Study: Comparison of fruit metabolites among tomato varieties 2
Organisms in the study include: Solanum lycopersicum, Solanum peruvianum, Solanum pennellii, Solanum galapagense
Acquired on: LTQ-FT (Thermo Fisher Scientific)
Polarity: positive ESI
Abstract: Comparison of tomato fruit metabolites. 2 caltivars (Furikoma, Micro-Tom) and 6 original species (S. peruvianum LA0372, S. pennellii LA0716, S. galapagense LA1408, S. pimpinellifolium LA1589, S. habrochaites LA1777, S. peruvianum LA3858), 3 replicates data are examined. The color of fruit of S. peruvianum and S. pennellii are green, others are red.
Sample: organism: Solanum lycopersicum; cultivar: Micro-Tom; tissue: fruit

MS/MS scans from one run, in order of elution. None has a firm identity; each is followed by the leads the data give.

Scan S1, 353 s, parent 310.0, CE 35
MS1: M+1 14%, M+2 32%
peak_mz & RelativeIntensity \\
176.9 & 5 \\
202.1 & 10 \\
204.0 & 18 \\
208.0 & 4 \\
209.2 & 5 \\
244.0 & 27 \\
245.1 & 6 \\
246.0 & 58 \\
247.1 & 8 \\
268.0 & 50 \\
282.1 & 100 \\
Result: Reads as inorganic or metal-containing ion. A better scan would help confirm this.

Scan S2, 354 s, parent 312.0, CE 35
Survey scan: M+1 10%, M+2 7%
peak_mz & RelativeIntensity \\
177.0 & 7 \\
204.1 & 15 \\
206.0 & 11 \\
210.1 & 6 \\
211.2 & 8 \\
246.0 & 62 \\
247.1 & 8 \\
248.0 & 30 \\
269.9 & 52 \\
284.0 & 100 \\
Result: Reads as inorganic or metal-containing ion. A better scan would help confirm this.

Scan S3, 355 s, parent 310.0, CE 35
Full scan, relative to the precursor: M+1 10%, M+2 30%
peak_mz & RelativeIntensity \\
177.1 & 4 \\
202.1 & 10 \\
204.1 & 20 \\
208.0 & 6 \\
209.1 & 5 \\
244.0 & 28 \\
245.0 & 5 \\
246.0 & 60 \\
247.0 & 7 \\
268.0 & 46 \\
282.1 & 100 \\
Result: Reads as inorganic or metal-containing ion. A better scan would help confirm this.
